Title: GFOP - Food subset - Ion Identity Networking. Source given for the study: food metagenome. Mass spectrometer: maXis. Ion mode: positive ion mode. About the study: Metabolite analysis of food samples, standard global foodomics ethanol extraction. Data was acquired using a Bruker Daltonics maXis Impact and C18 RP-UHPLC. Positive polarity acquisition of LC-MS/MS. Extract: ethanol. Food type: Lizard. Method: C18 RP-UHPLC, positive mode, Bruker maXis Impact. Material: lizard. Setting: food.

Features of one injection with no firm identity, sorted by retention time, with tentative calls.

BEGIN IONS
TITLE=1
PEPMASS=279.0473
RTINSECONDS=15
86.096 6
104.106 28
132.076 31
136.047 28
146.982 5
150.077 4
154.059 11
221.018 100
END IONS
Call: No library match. No formula scored well.

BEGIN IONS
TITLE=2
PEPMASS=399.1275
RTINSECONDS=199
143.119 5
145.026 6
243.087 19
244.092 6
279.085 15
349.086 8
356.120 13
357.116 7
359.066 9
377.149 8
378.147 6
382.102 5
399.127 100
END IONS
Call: [M+Na]+ of C17H20N4O6; best candidate, uncertain: Riboflavin, Cc1cc2nc3c(=O)[nH]c(=O)nc-3n(CC(O)C(O)C(O)CO)c2cc1C. Likely class: Pteridines and derivatives.
Peaks: 399.127 = precursor; 357.116 = C15H18N4NaO5+ (C2H2O lost); 356.120 = C16H19N3NaO5+ (HNCO lost); 145.026 = C7H6NaO2+
Ranked candidates for C17H20N4O6 [M+Na]+: Riboflavin, Cc1cc2nc3c(=O)[nH]c(=O)nc-3n(CC(O)C(O)C(O)CO)c2cc1C, p=0.53; Cc1cc2nc(-c3nnco3)c(=O)n(CC(O)C(O)C(O)CO)c2cc1C, p=0.11; Cc1cc(CC(O)C(O)C(O)CO)c2nc3[nH]c(=O)[nH]c(=O)c3nc2c1C, p=0.09; Cc1cc2nc3c(=O)[nH]c(=O)[nH]c3nc2cc1CCC(O)C(O)C(O)CO, p=0.05; Cc1ccc2c(nc3c(=O)[nH]c(=O)nc-3n2CC(O)C(O)C(O)CO)c1C, p=0.03; none of these, p=0.19

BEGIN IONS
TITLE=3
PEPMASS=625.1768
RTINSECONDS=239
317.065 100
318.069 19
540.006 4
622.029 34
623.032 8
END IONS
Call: Ion formula C28H33O16+; adduct and structure open. Likely class: Flavonoids. This scan alone may not settle the call.
Peaks: 317.065 = C16H13O7+

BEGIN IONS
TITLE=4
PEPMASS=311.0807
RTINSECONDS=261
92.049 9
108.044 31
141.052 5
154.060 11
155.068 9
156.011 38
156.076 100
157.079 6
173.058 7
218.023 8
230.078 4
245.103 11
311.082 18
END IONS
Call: Likely Sulfadimethoxine, COc1cc(NS(=O)(=O)c2ccc(N)cc2)nc(OC)n1 (C12H14N4O4S, [M+H]+).
Peaks: 311.082 = precursor; 245.103 = C12H13N4O2+ (H2O2S lost); 218.023 = C6H8N3O4S+ (C6H7N lost); 156.076 = C6H10N3O2+; 156.011 = C6H6NO2S+; 154.060 = C6H8N3O2+; 108.044 = C6H6NO+; 92.049 = C6H6N+
Ranked candidates for C12H14N4O4S [M+H]+: Sulfadimethoxine, COc1cc(NS(=O)(=O)c2ccc(N)cc2)nc(OC)n1, p=0.79; sulphamoprine, COc1cc(OC)nc(NS(=O)(=O)c2ccc(N)cc2)n1, p=0.09; Sulfadoxine, COc1ncnc(NS(=O)(=O)c2ccc(N)cc2)c1OC, p=0.05; none of these, p=0.07

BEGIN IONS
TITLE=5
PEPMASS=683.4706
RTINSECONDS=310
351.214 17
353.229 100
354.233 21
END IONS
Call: Tentative composition C36H68NaO10+.
Peaks: 353.229 = C18H34NaO5+; 351.214 = C18H32NaO5+

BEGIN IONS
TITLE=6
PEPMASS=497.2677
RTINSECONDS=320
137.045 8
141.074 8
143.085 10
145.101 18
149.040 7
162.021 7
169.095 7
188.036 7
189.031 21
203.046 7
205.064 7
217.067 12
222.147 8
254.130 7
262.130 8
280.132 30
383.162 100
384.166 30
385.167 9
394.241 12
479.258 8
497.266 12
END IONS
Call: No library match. No formula scored well. Small ions: 145.101 C11H13+, 143.085 C11H11+.

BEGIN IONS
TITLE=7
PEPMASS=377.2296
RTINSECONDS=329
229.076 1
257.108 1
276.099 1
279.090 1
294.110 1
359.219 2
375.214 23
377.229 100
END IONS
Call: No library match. Candidate ion formulas, none certain: C20H34NaO5+ 0.15.

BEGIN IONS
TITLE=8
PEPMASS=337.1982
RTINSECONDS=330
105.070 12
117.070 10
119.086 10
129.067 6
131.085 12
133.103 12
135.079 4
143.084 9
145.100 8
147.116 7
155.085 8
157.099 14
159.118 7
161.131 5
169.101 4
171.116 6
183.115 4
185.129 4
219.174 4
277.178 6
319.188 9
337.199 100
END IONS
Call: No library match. No formula scored well. Small ions: 171.116 C13H15+, 169.101 C13H13+, 155.085 C12H11+, 147.116 C11H15+, 131.085 C10H11+, 105.070 C8H9+.

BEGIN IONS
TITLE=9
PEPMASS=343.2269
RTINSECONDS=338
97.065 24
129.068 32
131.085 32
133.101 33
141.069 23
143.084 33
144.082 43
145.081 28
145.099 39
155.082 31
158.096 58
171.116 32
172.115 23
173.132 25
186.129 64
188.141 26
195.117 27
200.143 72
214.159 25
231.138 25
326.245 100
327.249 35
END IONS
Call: Tentative composition C22H31O3+. Much of the strong signal is not assigned to this ion.

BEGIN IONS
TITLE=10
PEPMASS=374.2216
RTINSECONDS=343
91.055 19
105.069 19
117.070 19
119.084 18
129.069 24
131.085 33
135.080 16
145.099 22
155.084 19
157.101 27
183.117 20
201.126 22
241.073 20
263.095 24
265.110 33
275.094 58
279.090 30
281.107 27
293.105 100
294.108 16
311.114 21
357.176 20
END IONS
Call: Reads as metal adduct ion.

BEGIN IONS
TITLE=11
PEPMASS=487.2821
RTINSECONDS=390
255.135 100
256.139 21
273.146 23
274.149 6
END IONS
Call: Tentative composition C30H40NaO4+.
Peaks: 273.146 = C15H22NaO3+; 255.135 = C15H20NaO2+

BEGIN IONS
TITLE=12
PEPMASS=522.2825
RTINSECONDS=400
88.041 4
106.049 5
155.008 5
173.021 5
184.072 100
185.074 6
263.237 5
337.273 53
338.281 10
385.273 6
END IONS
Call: A weak lead: LPS 18:2, C24H44NO9P, [M+H]+.
Peaks: 338.281 = C17H41NO3P+; 337.273 = C21H37O3+; 263.237 = C18H31O+; 184.072 = C5H15NO4P+; 106.049 = C3H8NO3+

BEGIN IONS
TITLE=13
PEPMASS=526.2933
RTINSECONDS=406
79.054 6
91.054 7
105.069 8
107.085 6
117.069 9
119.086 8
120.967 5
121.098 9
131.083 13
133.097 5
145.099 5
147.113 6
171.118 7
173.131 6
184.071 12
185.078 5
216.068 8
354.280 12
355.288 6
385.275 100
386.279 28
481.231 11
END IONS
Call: Ion formula C27H45NO7P+; adduct and structure open. This scan alone may not settle the call.

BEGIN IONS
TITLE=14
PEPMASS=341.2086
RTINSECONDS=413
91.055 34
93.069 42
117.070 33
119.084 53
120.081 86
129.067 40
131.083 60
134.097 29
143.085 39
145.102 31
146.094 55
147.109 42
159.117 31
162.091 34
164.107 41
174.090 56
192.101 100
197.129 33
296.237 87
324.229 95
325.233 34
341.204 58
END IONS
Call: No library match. No formula scored well. Small ions: 164.107 C10H14NO+, 143.085 C11H11+, 117.070 C9H9+.

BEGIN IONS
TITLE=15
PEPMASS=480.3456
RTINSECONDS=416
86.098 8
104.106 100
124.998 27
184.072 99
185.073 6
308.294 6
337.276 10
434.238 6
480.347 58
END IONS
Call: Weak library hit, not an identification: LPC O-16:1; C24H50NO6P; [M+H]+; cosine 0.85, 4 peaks. No formula scored well. Small ions: 104.106 C5H14NO+. Possible markers: 104.106 (choline).

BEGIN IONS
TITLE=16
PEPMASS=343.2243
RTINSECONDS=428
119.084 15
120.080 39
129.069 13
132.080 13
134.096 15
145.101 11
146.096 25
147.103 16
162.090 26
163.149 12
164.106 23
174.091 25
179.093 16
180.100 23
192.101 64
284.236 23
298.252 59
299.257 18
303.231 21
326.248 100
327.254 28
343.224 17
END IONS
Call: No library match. No formula scored well. Small ions: 145.101 C11H13+, 134.096 C9H12N+, 132.080 C9H10N+, 129.069 C10H9+, 120.080 C8H10N+. Possible markers: 120.080 (phenylalanine immonium).

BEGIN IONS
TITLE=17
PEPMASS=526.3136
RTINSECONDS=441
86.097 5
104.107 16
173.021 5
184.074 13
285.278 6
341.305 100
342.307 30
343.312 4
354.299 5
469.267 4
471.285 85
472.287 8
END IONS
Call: Ion C24H49NO9P+, likely [M+H]+ of C24H48NO9P; structure open.
Peaks: 354.299 = C21H40NO3+; 341.305 = C21H41O3+; 285.278 = C18H37O2+; 184.074 = C5H15NO4P+; 173.021 = C3H10O6P+; 104.107 = C5H14NO+; 86.097 = C5H12N+

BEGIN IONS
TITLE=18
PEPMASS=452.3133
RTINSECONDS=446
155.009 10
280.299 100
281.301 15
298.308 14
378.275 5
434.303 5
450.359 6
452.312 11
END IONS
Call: A weak lead: LPE O-17:1, C22H46NO6P, [M+H]+.
Peaks: 452.312 = precursor; 434.303 = C22H45NO5P+ (H2O lost); 378.275 = C19H41NO4P+ (C3H6O2 lost); 280.299 = C19H38N+; 155.009 = C3H8O5P+

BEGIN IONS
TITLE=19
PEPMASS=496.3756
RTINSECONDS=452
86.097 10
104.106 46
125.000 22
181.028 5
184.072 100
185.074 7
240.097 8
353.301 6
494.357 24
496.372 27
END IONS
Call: Probably LPC O-17:0, C25H54NO6P, as [M+H]+.
Peaks: 496.372 = precursor; 184.072 = C5H15NO4P+; 125.000 = C2H6O4P+; 104.106 = C5H14NO+

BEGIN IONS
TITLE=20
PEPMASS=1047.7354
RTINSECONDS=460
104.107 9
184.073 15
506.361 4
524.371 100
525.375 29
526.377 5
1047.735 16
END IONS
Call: Ion formula C52H109N2O14P2+; adduct and structure open. Much of the strong signal is not assigned to this ion.

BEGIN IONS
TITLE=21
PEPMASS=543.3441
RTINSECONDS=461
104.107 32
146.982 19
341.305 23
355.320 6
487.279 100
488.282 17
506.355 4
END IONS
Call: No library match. No formula scored well. Precursor loses C4H8 to 487.279. Small ions: 104.107 C5H14NO+. Possible markers: 104.107 (choline).

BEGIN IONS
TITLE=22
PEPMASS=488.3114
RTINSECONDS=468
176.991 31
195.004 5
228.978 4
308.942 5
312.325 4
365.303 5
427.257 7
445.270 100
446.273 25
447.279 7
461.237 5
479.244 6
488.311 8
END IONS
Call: Ion formula C23H48NNaO6P+; adduct and structure open.
